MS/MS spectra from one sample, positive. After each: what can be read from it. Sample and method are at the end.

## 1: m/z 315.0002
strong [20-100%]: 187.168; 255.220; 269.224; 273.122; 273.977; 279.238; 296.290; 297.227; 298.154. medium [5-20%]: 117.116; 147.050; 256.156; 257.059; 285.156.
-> Reads as inorganic or metal-containing ion. A better scan would help confirm this. (p = 0.78). tR 80.5 min.

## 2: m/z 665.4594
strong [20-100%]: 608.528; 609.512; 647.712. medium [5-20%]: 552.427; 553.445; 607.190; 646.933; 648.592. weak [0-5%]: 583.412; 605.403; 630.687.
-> Tentative composition C42H64O4P+. The selected precursor is its M+2 isotope peak. tR 82.5 min.

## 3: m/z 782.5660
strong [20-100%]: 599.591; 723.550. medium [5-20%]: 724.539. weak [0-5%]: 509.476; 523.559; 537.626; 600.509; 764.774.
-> Ion formula C42H82NNaO8P+; adduct and structure open. A better scan would help confirm this. tR 82.7 min.

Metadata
Sample origin: Homo sapiens
MS platform: LTQ Orbitrap Velos
Preparation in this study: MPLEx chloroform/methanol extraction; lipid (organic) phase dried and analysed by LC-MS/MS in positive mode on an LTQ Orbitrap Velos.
Method: lipidomics, positive mode
Time: 12 hours
Treatment: MERS-CoV delta4b mutant infection
Material: Calu-3 2B4 cells
Dataset: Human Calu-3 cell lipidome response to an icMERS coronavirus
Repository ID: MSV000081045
